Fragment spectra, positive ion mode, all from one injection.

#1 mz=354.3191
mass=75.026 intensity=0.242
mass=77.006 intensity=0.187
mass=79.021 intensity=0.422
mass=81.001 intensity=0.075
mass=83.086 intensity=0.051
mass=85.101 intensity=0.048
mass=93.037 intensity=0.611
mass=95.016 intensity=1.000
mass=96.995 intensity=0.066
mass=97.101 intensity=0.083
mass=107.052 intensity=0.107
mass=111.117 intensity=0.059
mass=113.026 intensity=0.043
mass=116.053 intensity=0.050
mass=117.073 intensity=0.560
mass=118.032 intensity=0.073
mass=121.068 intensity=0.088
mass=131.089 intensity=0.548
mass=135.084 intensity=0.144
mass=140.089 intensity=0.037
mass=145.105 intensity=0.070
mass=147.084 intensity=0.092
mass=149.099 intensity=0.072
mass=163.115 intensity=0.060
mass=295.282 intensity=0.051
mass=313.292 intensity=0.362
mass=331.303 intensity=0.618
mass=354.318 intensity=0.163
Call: By mass alone: 111.117 C8H15+, 97.101 C7H13+, 83.086 C6H11+. tR 652 s.

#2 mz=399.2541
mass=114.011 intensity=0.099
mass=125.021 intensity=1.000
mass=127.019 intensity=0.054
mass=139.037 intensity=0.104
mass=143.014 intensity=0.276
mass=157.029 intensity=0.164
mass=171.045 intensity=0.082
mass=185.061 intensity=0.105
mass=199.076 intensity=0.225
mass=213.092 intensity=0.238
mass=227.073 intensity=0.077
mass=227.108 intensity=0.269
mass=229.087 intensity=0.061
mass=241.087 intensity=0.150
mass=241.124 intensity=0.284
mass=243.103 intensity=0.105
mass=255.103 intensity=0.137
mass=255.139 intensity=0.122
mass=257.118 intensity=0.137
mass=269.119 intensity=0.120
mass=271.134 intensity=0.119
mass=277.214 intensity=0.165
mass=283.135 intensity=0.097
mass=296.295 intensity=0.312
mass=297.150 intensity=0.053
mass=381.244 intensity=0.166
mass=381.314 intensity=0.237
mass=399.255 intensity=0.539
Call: Tentative composition C25H35O4+. A better scan would help confirm this. tR 653 s.
Peaks:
  m/z 171.045 C11H7O2+
  m/z 185.061 C12H9O2+
  m/z 199.076 C13H11O2+
  m/z 213.092 C14H13O2+
  m/z 227.108 C15H15O2+
  m/z 229.087 C14H13O3+
  m/z 241.087 C15H13O3+
  m/z 241.124 C16H17O2+
  m/z 243.103 C15H15O3+
  m/z 255.103 C16H15O3+
  m/z 255.139 C17H19O2+
  m/z 257.118 C16H17O3+
  m/z 269.119 C17H17O3+
  m/z 271.134 C17H19O3+
  m/z 283.135 C18H19O3+
  m/z 297.150 C19H21O3+
  m/z 381.244 C25H33O3+ (loss of H2O)
  m/z 399.255 precursor

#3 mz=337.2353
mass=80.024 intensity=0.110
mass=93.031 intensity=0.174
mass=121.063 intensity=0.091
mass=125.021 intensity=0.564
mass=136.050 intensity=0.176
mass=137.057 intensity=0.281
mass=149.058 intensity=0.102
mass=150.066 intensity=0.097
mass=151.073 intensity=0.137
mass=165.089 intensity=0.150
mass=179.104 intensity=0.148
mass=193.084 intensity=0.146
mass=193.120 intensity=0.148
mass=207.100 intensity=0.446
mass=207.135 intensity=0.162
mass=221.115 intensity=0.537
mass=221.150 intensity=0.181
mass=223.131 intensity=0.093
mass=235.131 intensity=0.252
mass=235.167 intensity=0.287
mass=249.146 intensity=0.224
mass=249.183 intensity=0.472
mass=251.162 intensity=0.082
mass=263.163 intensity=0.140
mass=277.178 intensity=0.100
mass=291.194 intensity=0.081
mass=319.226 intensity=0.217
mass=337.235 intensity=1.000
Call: Tentative composition C18H34NaO4+. Another ion of the same compound would help confirm this. tR 653 s.
Peaks:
  m/z 93.031 C4H6NaO+
  m/z 121.063 C6H10NaO+
  m/z 125.021 C4H6NaO3+
  m/z 137.057 C6H10NaO2+
  m/z 149.058 C7H10NaO2+
  m/z 151.073 C7H12NaO2+
  m/z 165.089 C8H14NaO2+
  m/z 179.104 C9H16NaO2+
  m/z 193.084 C9H14NaO3+
  m/z 193.120 C10H18NaO2+
  m/z 207.100 C10H16NaO3+
  m/z 207.135 C11H20NaO2+
  m/z 221.115 C11H18NaO3+
  m/z 223.131 C11H20NaO3+
  m/z 235.131 C12H20NaO3+
  m/z 235.167 C13H24NaO2+
  m/z 249.146 C13H22NaO3+ (loss of C5H12O)
  m/z 249.183 C14H26NaO2+ (loss of C4H8O2)
  m/z 251.162 C13H24NaO3+ (loss of C5H10O)
  m/z 263.163 C14H24NaO3+ (loss of C4H10O)
  m/z 277.178 C15H26NaO3+ (loss of C3H8O)
  m/z 291.194 C16H28NaO3+ (loss of C2H6O)
  m/z 319.226 C18H32NaO3+ (loss of H2O)
  m/z 337.235 precursor

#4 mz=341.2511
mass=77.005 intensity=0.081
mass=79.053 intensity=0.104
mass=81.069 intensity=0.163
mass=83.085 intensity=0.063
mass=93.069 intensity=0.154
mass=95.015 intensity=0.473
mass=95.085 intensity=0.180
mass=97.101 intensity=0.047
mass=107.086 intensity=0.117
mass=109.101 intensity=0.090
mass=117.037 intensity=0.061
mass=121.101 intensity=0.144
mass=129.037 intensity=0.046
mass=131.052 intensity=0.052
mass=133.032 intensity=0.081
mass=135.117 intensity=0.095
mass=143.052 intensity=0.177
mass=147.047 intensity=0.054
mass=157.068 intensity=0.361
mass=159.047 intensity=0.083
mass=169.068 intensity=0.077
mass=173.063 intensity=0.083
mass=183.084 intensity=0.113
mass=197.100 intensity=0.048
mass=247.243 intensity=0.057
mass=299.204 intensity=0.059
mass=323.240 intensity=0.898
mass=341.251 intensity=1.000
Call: Precursor loses H2O to 323.240. By mass alone: 135.117 C10H15+, 121.101 C9H13+, 109.101 C8H13+, 107.086 C8H11+, 97.101 C7H13+. tR 658 s.

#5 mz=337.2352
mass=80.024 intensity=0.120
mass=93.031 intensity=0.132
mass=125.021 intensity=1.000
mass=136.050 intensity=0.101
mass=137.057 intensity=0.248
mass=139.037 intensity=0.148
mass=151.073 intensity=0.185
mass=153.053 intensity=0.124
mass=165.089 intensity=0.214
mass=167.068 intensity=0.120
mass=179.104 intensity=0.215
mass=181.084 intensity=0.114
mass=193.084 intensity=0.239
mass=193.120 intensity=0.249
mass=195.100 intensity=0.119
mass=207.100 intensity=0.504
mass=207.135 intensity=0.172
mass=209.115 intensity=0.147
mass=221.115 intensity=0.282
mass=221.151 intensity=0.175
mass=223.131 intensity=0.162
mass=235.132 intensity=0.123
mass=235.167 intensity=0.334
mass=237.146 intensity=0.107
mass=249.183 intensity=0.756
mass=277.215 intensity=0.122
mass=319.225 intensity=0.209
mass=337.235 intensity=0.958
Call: Tentative composition C18H34NaO4+. Another ion of the same compound would help confirm this. tR 659 s.
Peaks:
  m/z 93.031 C4H6NaO+
  m/z 125.021 C4H6NaO3+
  m/z 137.057 C6H10NaO2+
  m/z 139.037 C5H8NaO3+
  m/z 151.073 C7H12NaO2+
  m/z 153.053 C6H10NaO3+
  m/z 165.089 C8H14NaO2+
  m/z 167.068 C7H12NaO3+
  m/z 179.104 C9H16NaO2+
  m/z 181.084 C8H14NaO3+
  m/z 193.084 C9H14NaO3+
  m/z 193.120 C10H18NaO2+
  m/z 195.100 C9H16NaO3+
  m/z 207.100 C10H16NaO3+
  m/z 207.135 C11H20NaO2+
  m/z 209.115 C10H18NaO3+
  m/z 221.115 C11H18NaO3+
  m/z 221.151 C12H22NaO2+
  m/z 223.131 C11H20NaO3+
  m/z 235.132 C12H20NaO3+
  m/z 235.167 C13H24NaO2+
  m/z 237.146 C12H22NaO3+
  m/z 249.183 C14H26NaO2+ (loss of C4H8O2)
  m/z 277.215 C16H30NaO2+ (loss of C2H4O2)
  m/z 319.225 C18H32NaO3+ (loss of H2O)
  m/z 337.235 precursor

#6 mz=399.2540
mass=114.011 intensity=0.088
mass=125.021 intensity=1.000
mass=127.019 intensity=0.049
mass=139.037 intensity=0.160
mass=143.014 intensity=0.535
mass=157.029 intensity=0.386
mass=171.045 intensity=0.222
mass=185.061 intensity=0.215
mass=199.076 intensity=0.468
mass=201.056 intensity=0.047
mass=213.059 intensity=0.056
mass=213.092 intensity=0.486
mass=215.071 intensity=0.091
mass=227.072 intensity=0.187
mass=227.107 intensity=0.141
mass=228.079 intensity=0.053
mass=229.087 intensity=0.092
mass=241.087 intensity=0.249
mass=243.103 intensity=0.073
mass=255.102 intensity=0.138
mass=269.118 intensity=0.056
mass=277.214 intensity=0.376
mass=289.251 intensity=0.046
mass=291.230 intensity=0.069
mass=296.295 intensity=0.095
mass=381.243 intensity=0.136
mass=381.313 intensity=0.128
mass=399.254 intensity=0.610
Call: Tentative composition C25H35O4+. A better scan would help confirm this. tR 659 s.
Peaks:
  m/z 171.045 C11H7O2+
  m/z 185.061 C12H9O2+
  m/z 199.076 C13H11O2+
  m/z 201.056 C12H9O3+
  m/z 213.092 C14H13O2+
  m/z 215.071 C13H11O3+
  m/z 227.107 C15H15O2+
  m/z 229.087 C14H13O3+
  m/z 241.087 C15H13O3+
  m/z 255.102 C16H15O3+
  m/z 269.118 C17H17O3+
  m/z 381.243 C25H33O3+ (loss of H2O)
  m/z 399.254 precursor

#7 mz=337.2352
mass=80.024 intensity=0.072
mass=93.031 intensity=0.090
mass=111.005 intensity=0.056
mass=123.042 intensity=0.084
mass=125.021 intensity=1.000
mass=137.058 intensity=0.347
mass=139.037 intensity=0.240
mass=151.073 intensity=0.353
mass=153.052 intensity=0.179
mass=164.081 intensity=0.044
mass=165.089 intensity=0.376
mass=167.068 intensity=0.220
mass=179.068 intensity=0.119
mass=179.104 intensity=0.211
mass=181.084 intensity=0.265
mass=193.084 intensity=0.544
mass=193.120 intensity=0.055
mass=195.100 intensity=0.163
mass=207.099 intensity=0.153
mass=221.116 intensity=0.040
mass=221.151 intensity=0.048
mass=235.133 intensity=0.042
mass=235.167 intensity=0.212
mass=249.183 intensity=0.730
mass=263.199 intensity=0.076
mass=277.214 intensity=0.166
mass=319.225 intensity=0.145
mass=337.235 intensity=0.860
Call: Candidate ion formulas, none certain: C18H34NaO4+ 0.19. Precursor loses H2O to 319.225, C2H4O2 to 277.214. tR 665 s.

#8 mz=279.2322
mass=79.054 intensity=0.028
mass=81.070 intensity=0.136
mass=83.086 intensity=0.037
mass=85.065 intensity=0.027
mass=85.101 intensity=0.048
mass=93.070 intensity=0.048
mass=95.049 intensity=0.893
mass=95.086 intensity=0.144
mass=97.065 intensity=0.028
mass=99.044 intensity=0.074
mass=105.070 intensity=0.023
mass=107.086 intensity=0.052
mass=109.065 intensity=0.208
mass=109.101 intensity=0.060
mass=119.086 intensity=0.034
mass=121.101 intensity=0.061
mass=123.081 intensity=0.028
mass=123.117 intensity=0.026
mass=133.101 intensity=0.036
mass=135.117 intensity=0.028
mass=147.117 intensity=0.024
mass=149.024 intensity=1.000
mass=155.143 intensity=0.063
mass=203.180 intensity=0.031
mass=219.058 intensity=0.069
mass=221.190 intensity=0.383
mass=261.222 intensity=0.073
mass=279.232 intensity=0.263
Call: Ion formula C18H31O2+; adduct and structure open. tR 667 s.
Peaks:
  m/z 81.070 C6H9+
  m/z 85.101 C6H13+
  m/z 93.070 C7H9+
  m/z 95.049 C6H7O+
  m/z 95.086 C7H11+
  m/z 99.044 C5H7O2+
  m/z 107.086 C8H11+
  m/z 109.065 C7H9O+
  m/z 109.101 C8H13+
  m/z 121.101 C9H13+
  m/z 155.143 C10H19O+
  m/z 221.190 C15H25O+ (loss of C3H6O)
  m/z 261.222 C18H29O+ (loss of H2O)
  m/z 279.232 precursor

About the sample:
Instrument: Q Exactive
Run type: blank
Method: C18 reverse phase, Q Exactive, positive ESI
Data set: Lab ETNP 2017 and 2018
Tags: DOM, marine metabolomes
